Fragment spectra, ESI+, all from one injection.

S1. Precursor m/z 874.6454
strong (>30%): 311.294 [C20H39O2+]
medium (5-30%): 312.297 143.107 [C8H15O2+] 133.086 89.060 [C4H9O2+]
weak (<5%): 256.235 255.232 177.112 87.044
-> Likely formula C44H88O15 ([M+NH4]+, ion C44H92NO15+). Confidence 0.88. tR 8.5 min.
Chance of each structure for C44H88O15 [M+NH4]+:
  0.22 CCCCCCCCCCCCCCCCCC(=O)OCCOCCOCCOCCOCCOCCOCCOCCOCCOCCOCCOCCOCCO (in silico)
  0.78 something else

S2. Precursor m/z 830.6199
strong (>30%): 311.294 [C20H39O2+]
medium (5-30%): 312.297 133.086 89.060 [C4H9O2+]
weak (<5%): 87.044
-> [M+NH4]+ of C42H84O14; a weak lead is CCCCCCCCCCCCCCCCCC(=O)OCCOCCOCCOCCOCCOCCOCCOCCOCCOCCOCCOCCO or something close to it. Class: Fatty Acyls. Confidence 0.52. tR 8.5 min.
Chance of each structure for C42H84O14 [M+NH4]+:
  0.48 CCCCCCCCCCCCCCCCCC(=O)OCCOCCOCCOCCOCCOCCOCCOCCOCCOCCOCCOCCO
  0.52 something else

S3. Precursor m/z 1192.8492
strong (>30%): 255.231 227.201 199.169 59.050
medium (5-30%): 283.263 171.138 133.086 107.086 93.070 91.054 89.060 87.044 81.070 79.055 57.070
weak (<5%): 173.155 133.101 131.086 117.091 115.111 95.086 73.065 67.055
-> Low-mass fragments fit 107.086 C8H11+, 93.070 C7H9+, 91.054 C7H7+, 89.060 C4H9O2+, 87.044 C4H7O2+, 81.070 C6H9+, 79.055 C6H7+, 59.050 C3H7O+, 57.070 C4H9+. No formula scored well. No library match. tR 9.1 min.

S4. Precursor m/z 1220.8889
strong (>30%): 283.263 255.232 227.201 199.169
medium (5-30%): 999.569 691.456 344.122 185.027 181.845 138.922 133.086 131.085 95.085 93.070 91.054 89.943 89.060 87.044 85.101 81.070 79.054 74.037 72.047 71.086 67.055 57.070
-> Low-mass fragments fit 131.085 C10H11+, 95.085 C7H11+, 93.070 C7H9+, 91.054 C7H7+, 89.060 C4H9O2+, 87.044 C4H7O2+, 85.101 C6H13+, 81.070 C6H9+, 79.054 C6H7+, 71.086 C5H11+, 67.055 C5H7+, 57.070 C4H9+. No formula scored well. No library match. tR 9.5 min.

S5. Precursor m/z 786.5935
strong (>30%): 311.294 [C20H39O2+]
medium (5-30%): 312.297 228.204 227.201 [C14H27O2+] 171.138 [C10H19O2+] 133.086 89.060 [C4H9O2+]
weak (<5%): 177.112 172.141
-> [M+NH4]+ of C40H80O13; a weak lead is CCCCCCCCCCCCCCCCCC(=O)OCCOCCOCCOCCOCCOCCOCCOCCOCCOCCOCCO or something close to it. Class: Fatty Acyls. Confidence 0.52. tR 8.6 min.
Chance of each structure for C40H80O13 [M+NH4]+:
  0.39 CCCCCCCCCCCCCCCCCC(=O)OCCOCCOCCOCCOCCOCCOCCOCCOCCOCCOCCO
  0.61 something else

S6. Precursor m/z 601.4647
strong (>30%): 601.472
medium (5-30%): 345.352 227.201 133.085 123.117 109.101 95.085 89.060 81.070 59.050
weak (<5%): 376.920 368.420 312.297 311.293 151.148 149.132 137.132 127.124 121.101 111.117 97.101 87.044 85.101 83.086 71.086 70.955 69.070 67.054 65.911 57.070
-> Low-mass fragments fit 151.148 C11H19+, 149.132 C11H17+, 137.132 C10H17+, 127.124 C7H15N2+, 123.117 C9H15+, 121.101 C9H13+, 111.117 C8H15+, 109.101 C8H13+, 97.101 C7H13+, 95.085 C7H11+, 89.060 C4H9O2+, 87.044 C4H7O2+, 85.101 C6H13+, 83.086 C6H11+, 81.070 C6H9+, 71.086 C5H11+, 69.070 C5H9+, 67.054 C5H7+, 59.050 C3H7O+, 57.070 C4H9+. Ranked ion formulas (unconfirmed): C34H65O8+, score 0.23. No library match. tR 9.0 min.

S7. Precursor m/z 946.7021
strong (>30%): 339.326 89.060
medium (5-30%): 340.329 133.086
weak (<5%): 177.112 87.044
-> Low-mass fragments fit 89.060 C4H9O2+. No formula scored well. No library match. tR 9.0 min.

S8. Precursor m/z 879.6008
strong (>30%): 879.602 [C44H88NaO15+ precursor]
medium (5-30%): 312.297 89.060 [C4H9O2+]
weak (<5%): 595.331 [C26H52NaO13+] 313.299 311.296 [C20H39O2+] 158.929 133.086 59.012 [C2H3O2+]
-> Best ion formula, uncertain: C44H88NaO15+. Another ion of the same compound would help confirm this. Confidence 0.72. tR 8.5 min.

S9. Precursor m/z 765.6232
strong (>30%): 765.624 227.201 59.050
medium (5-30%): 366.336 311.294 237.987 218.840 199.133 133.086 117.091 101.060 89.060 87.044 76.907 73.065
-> Low-mass fragments fit 101.060 C5H9O2+, 89.060 C4H9O2+, 87.044 C4H7O2+, 73.065 C4H9O+, 59.050 C3H7O+. No formula scored well. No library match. tR 9.3 min.

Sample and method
MS platform: Q Exactive
Study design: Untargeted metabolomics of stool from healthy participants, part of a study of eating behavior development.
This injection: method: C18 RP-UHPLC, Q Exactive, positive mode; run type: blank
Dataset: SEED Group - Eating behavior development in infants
